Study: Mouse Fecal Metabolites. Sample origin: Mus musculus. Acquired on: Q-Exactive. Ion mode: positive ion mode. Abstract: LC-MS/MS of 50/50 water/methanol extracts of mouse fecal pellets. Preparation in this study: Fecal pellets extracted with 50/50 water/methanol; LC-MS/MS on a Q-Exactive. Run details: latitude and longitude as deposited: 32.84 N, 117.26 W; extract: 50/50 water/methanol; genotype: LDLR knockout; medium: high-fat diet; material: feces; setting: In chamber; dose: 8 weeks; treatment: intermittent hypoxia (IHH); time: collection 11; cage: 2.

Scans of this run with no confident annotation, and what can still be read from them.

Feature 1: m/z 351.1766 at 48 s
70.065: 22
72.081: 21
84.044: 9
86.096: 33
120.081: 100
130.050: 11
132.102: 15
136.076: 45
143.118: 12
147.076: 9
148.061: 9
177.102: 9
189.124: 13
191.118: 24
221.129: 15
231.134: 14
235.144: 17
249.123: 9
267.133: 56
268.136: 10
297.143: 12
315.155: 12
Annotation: Likely formula C14H26N2O8 ([M+H]+, ion C14H27N2O8+).
Peak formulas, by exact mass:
- 70.065 C4H8N+
- 72.081 C4H10N+
- 84.044 C4H6NO+
- 86.096 C5H12N+
- 120.081 C8H10N+
- 130.050 C5H8NO3+
- 132.102 C6H14NO2+
- 136.076 C8H10NO+
- 143.118 C7H15N2O+
- 147.076 C5H11N2O3+
- 148.061 C5H10NO4+
- 177.102 C10H13N2O+
- 189.124 C8H17N2O3+
- 191.118 C11H15N2O+
- 221.129 C12H17N2O2+
- 231.134 C10H19N2O4+
- 235.144 C13H19N2O2+
- 249.123 C13H17N2O3+
- 267.133 C13H19N2O4+ (CH8O4 lost)
- 297.143 C14H21N2O5+ (3 H2O lost)
- 315.155 C14H23N2O6+ (2 H2O lost)

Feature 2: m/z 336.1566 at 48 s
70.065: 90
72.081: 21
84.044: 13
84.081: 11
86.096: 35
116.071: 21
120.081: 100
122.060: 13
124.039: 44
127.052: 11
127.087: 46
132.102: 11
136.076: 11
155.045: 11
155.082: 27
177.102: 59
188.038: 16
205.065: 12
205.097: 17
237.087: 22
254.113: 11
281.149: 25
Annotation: Likely formula C16H21N3O5 ([M+H]+, ion C16H22N3O5+). This scan alone may not settle the call.
Chance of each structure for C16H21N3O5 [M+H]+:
- Gly-Pro-Tyr, NCC(=O)N1CCCC1C(=O)NC(Cc1ccc(O)cc1)C(=O)O 0.25
- other 0.75
Peak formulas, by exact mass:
- 70.065 C4H8N+
- 72.081 C4H10N+
- 84.044 C4H6NO+
- 84.081 C5H10N+
- 86.096 C5H12N+
- 116.071 C5H10NO2+
- 120.081 C8H10N+
- 122.060 C7H8NO+
- 124.039 C6H6NO2+
- 127.087 C6H11N2O+
- 132.102 C6H14NO2+
- 136.076 C8H10NO+
- 155.045 C6H7N2O3+
- 155.082 C7H11N2O2+
- 177.102 C10H13N2O+
- 205.065 C15H9O+
- 205.097 C11H13N2O2+
- 237.087 C11H13N2O4+ (C5H9NO lost)
- 254.113 C11H16N3O4+ (C5H6O lost)
- 281.149 C14H21N2O4+ (C2HNO lost)

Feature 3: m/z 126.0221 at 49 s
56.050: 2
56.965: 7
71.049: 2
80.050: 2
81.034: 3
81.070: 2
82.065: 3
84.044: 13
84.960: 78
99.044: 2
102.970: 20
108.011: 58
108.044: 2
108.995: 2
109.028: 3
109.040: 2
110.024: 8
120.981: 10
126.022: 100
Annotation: Ion formula C2H8NO3S+; adduct and structure open.

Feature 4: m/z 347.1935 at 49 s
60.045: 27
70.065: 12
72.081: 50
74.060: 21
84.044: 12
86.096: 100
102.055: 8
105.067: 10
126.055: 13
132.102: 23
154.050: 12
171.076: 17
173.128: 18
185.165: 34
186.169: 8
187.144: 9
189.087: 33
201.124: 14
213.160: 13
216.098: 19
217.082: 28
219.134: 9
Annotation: Tentatively Ser-Gln-Ile, CCC(C)C(NC(=O)C(CCC(N)=O)NC(=O)C(N)CO)C(=O)O or a related isomer (C14H26N4O6, [M+H]+).
Chance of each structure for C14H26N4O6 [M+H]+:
- Ser-Gln-Ile, CCC(C)C(NC(=O)C(CCC(N)=O)NC(=O)C(N)CO)C(=O)O 0.12
- Gln-Ser-Ile, CCC(C)C(NC(=O)C(CO)NC(=O)C(N)CCC(N)=O)C(=O)O 0.05
- Ser-Gln-Leu, CC(C)CC(NC(=O)C(CCC(N)=O)NC(=O)C(N)CO)C(=O)O 0.04
- Gln-Ser-Leu, CC(C)CC(NC(=O)C(CO)NC(=O)C(N)CCC(N)=O)C(=O)O 0.03
- other 0.76
Peak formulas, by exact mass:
- 60.045 C2H6NO+
- 70.065 C4H8N+
- 72.081 C4H10N+
- 74.060 C3H8NO+
- 84.044 C4H6NO+
- 86.096 C5H12N+
- 102.055 C4H8NO2+
- 126.055 C6H8NO2+
- 132.102 C6H14NO2+
- 154.050 C7H8NO3+
- 171.076 C7H11N2O3+
- 173.128 C8H17N2O2+
- 185.165 C10H21N2O+
- 187.144 C9H19N2O2+
- 189.087 C7H13N2O4+
- 201.124 C9H17N2O3+
- 213.160 C11H21N2O2+
- 216.098 C8H14N3O4+
- 217.082 C8H13N2O5+
- 219.134 C9H19N2O4+

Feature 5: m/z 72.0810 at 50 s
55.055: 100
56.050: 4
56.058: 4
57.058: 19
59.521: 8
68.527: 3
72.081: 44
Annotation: Ion formula probably C4H10N+. May be an in-source fragment.
Peak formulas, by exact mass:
- 55.055 C4H7+ (NH3 lost)
- 72.081 C4H10N+ (precursor)

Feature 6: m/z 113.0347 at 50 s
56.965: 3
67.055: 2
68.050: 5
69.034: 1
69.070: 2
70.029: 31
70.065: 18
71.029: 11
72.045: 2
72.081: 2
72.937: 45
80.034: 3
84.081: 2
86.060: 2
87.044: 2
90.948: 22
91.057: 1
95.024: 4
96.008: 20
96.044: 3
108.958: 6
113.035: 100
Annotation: [M+H]+ of C4H4N2O2, probably Uracil, O=c1cc[nH]c(=O)[nH]1.

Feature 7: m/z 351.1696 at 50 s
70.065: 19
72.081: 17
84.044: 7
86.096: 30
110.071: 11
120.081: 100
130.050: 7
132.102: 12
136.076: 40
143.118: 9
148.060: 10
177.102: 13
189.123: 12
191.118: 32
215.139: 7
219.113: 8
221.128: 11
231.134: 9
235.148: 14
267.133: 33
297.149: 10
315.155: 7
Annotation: Tentative formulas, best first: C13H27N4O5S+ (97% of fragment height). Fragments with one fitting formula: 143.118 C7H15N2O+, 132.102 C6H14NO2+, 130.050 C5H8NO3+, 120.081 C8H10N+, 86.096 C5H12N+, 84.044 C4H6NO+, 72.081 C4H10N+, 70.065 C4H8N+. Possible markers: 120.081 (phenylalanine immonium), 86.096 (leucine or isoleucine immonium), 70.065 (proline immonium).

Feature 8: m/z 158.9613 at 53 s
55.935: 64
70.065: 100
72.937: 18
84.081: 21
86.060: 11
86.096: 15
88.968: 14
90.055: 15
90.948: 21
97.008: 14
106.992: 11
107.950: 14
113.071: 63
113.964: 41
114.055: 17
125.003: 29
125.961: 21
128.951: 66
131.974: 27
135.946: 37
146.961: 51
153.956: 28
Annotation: Reads as iron adduct ion (FeC3H5NO3+).

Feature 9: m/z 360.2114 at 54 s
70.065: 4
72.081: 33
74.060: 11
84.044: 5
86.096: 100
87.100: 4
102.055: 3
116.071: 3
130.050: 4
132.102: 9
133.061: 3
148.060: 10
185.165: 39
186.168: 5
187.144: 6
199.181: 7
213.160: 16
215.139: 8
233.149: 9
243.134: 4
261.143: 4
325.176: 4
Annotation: Tentatively Leu-Val-Glu, CC(C)CC(N)C(=O)NC(C(=O)NC(CCC(=O)O)C(=O)O)C(C)C or a related isomer (C16H29N3O6, [M+H]+). Likely class: Polypeptides.
Chance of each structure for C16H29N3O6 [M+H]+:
- Leu-Val-Glu, CC(C)CC(N)C(=O)NC(C(=O)NC(CCC(=O)O)C(=O)O)C(C)C 0.08
- Val-Leu-Glu, CC(C)CC(NC(=O)C(N)C(C)C)C(=O)NC(CCC(=O)O)C(=O)O 0.06
- other 0.86
Peak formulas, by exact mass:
- 70.065 C4H8N+
- 72.081 C4H10N+
- 74.060 C3H8NO+
- 84.044 C4H6NO+
- 86.096 C5H12N+
- 130.050 C5H8NO3+
- 132.102 C6H14NO2+
- 148.060 C5H10NO4+
- 185.165 C10H21N2O+
- 187.144 C9H19N2O2+
- 199.181 C11H23N2O+
- 213.160 C11H21N2O2+
- 215.139 C10H19N2O3+
- 233.149 C10H21N2O4+
- 243.134 C11H19N2O4+
- 261.143 C11H21N2O5+ (C5H9NO lost)
- 325.176 C16H25N2O5+ (H2O + NH3 lost)

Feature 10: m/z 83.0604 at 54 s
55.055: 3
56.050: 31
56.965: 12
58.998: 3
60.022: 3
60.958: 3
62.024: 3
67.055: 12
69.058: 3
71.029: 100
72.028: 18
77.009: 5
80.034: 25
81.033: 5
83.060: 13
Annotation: Ion formula probably C4H7N2+. This spectrum alone may not be enough to confirm it. Some main peaks are unassigned, so the spectrum may be mixed.

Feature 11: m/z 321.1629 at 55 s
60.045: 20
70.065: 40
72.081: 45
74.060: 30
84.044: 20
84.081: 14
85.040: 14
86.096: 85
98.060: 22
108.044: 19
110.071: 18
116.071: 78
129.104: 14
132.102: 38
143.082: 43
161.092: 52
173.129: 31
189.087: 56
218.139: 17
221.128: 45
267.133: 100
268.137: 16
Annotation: Likely formula C13H24N2O7 ([M+H]+, ion C13H25N2O7+).
Peak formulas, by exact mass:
- 60.045 C2H6NO+
- 70.065 C4H8N+
- 72.081 C4H10N+
- 74.060 C3H8NO+
- 84.044 C4H6NO+
- 84.081 C5H10N+
- 85.040 C3H5N2O+
- 86.096 C5H12N+
- 98.060 C5H8NO+
- 108.044 C6H6NO+
- 116.071 C5H10NO2+
- 132.102 C6H14NO2+
- 143.082 C6H11N2O2+
- 161.092 C6H13N2O3+
- 173.129 C8H17N2O2+
- 189.087 C7H13N2O4+
- 218.139 C10H20NO4+
- 221.128 C12H17N2O2+
- 267.133 C13H19N2O4+ (3 H2O lost)

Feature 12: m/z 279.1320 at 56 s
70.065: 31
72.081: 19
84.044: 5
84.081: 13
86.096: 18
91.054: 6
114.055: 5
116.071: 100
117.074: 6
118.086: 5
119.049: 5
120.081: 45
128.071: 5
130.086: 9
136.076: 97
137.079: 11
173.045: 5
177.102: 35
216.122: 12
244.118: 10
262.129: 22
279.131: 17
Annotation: Likely formula C14H18N2O4 ([M+H]+, ion C14H19N2O4+). Likely class: Carboxylic acids and derivatives. This scan alone may not settle the call.
Chance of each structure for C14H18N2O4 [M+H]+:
- tyrosyl-proline, NC(Cc1ccc(O)cc1)C(=O)N1CCCC1C(=O)O 0.27
- prolyltyrosine, O=C(O)C(Cc1ccc(O)cc1)NC(=O)C1CCCN1 0.03
- other 0.70
Peak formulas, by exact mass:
- 70.065 C4H8N+
- 72.081 C4H10N+
- 84.044 C4H6NO+
- 84.081 C5H10N+
- 86.096 C5H12N+
- 91.054 C7H7+
- 114.055 C5H8NO2+
- 116.071 C5H10NO2+
- 118.086 C5H12NO2+
- 119.049 C8H7O+
- 120.081 C8H10N+
- 128.071 C6H10NO2+
- 130.086 C6H12NO2+
- 136.076 C8H10NO+
- 177.102 C10H13N2O+
- 279.131 C14H19N2O4+ (precursor)

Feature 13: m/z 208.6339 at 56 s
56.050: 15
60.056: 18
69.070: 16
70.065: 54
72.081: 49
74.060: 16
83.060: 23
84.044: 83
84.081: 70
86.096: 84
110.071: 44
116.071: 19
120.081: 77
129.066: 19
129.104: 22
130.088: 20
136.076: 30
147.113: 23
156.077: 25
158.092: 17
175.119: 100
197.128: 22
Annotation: No annotation.

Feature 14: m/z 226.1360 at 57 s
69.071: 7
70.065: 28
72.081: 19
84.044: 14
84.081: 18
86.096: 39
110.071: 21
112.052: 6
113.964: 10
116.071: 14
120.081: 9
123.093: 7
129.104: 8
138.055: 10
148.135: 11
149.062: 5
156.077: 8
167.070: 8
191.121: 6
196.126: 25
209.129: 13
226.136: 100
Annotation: Precursor loses CH2O to 196.126. Fragments with one fitting formula: 120.081 C8H10N+, 86.096 C5H12N+, 84.081 C5H10N+, 72.081 C4H10N+, 70.065 C4H8N+, 69.071 C5H9+. Possible markers: 120.081 (phenylalanine immonium), 86.096 (leucine or isoleucine immonium), 84.081 (lysine or pipecolate immonium).

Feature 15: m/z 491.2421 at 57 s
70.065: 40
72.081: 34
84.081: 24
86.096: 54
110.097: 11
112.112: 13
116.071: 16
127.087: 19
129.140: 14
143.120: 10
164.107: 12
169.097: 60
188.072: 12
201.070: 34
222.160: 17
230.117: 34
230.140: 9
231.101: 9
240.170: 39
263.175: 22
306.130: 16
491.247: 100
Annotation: Fragments with one fitting formula: 116.071 C5H10NO2+, 112.112 C7H14N+, 110.097 C7H12N+, 86.096 C5H12N+, 84.081 C5H10N+, 72.081 C4H10N+, 70.065 C4H8N+. Possible markers: 86.096 (leucine or isoleucine immonium), 84.081 (lysine or pipecolate immonium), 70.065 (proline immonium).

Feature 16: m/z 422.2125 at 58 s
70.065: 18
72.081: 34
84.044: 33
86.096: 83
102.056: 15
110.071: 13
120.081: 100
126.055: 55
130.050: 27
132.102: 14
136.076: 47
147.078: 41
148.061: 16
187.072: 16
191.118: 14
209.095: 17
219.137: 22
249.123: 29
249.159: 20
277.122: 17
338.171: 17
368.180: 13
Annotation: Precursor loses 3 H2O to 368.180. Fragments with one fitting formula: 136.076 C8H10NO+, 132.102 C6H14NO2+, 130.050 C5H8NO3+, 120.081 C8H10N+, 86.096 C5H12N+, 84.044 C4H6NO+, 72.081 C4H10N+, 70.065 C4H8N+. Possible markers: 136.076 (tyrosine immonium), 120.081 (phenylalanine immonium), 86.096 (leucine or isoleucine immonium).

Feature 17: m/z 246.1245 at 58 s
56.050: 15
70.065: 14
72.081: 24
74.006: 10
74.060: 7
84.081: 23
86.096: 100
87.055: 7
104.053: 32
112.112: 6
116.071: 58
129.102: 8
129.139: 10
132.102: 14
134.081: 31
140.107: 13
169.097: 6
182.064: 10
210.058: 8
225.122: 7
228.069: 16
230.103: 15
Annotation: Ion formula probably C13H16N3O2+. Another ion of the same compound would help confirm this.
Peak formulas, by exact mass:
- 56.050 C3H6N+
- 70.065 C4H8N+
- 72.081 C4H10N+
- 74.060 C3H8NO+
- 84.081 C5H10N+
- 86.096 C5H12N+
- 87.055 C3H7N2O+
- 116.071 C5H10NO2+
- 169.097 C8H13N2O2+ (C5H3N lost)

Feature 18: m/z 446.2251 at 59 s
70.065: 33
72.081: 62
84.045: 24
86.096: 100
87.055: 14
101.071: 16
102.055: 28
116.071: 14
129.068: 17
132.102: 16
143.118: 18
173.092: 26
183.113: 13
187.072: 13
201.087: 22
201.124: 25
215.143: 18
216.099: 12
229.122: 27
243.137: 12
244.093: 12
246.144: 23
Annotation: Likely formula C18H31N5O8 ([M+H]+, ion C18H32N5O8+). This scan alone may not settle the call.
Chance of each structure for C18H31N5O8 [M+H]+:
- CC(C)C(NC(=O)C(NC(=O)C(CC(N)=O)NC(=O)C(N)CC(=O)O)C(C)C)C(=O)O (in silico) 0.15
- other 0.85
Peak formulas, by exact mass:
- 70.065 C4H8N+
- 72.081 C4H10N+
- 84.045 C4H6NO+
- 86.096 C5H12N+
- 87.055 C3H7N2O+
- 101.071 C4H9N2O+
- 102.055 C4H8NO2+
- 116.071 C5H10NO2+
- 132.102 C6H14NO2+
- 143.118 C7H15N2O+
- 173.092 C7H13N2O3+
- 183.113 C9H15N2O2+
- 187.072 C7H11N2O4+
- 201.087 C8H13N2O4+
- 201.124 C9H17N2O3+
- 215.143 C15H19O+
- 216.099 C8H14N3O4+
- 229.122 C15H17O2+
- 244.093 C9H14N3O5+
- 246.144 C10H20N3O4+

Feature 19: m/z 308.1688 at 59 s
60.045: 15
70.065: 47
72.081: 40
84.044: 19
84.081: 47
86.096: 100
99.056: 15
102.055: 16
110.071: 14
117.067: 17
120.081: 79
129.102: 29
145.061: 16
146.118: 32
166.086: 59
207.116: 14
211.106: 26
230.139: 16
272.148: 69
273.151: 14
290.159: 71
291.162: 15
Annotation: Ion formula probably C13H26NO7+.
Peak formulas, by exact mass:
- 60.045 C2H6NO+
- 70.065 C4H8N+
- 72.081 C4H10N+
- 84.044 C4H6NO+
- 84.081 C5H10N+
- 86.096 C5H12N+
- 102.055 C4H8NO2+
- 120.081 C8H10N+
- 146.118 C7H16NO2+
- 166.086 C9H12NO2+
- 230.139 C11H20NO4+ (C2H6O3 lost)
- 272.148 C13H22NO5+ (2 H2O lost)
- 290.159 C13H24NO6+ (H2O lost)

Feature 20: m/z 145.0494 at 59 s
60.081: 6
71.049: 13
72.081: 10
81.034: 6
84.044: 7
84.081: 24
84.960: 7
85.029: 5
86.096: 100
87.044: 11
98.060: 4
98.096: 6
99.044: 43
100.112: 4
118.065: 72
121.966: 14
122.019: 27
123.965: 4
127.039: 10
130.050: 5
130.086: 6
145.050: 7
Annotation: Precursor loses H2O to 127.039, CH2O2 to 99.044, C2H2O3 to 71.049. Fragments with one fitting formula: 87.044 C4H7O2+, 85.029 C4H5O2+, 84.044 C4H6NO+, 71.049 C4H7O+.

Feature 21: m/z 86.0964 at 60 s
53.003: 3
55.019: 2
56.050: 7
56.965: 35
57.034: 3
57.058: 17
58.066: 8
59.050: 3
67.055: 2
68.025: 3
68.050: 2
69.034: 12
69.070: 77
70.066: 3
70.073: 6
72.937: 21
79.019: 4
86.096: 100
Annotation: Likely formula C5H11N ([M+H]+, ion C5H12N+).
Chance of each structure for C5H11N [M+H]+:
- Piperidine, C1CCNCC1 0.16
- pentan-2-imine, CCCC(C)=N 0.07
- other 0.77
Peak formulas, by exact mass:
- 56.050 C3H6N+ (C2H6 lost)
- 58.066 C3H8N+ (C2H4 lost)
- 69.070 C5H9+ (NH3 lost)
- 70.066 C4H8N+ (CH4 lost)
- 86.096 C5H12N+ (precursor)

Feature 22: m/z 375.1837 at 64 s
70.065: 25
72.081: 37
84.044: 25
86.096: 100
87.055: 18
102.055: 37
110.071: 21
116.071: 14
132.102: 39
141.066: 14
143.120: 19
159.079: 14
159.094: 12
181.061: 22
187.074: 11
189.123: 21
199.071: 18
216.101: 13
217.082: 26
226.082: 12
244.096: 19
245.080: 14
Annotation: Fragments with one fitting formula: 141.066 C6H9N2O2+, 116.071 C5H10NO2+, 102.055 C4H8NO2+, 87.055 C3H7N2O+, 86.096 C5H12N+, 84.044 C4H6NO+, 72.081 C4H10N+, 70.065 C4H8N+. Possible markers: 86.096 (leucine or isoleucine immonium), 84.044 (glutamate or glutamine fragment), 70.065 (proline immonium).
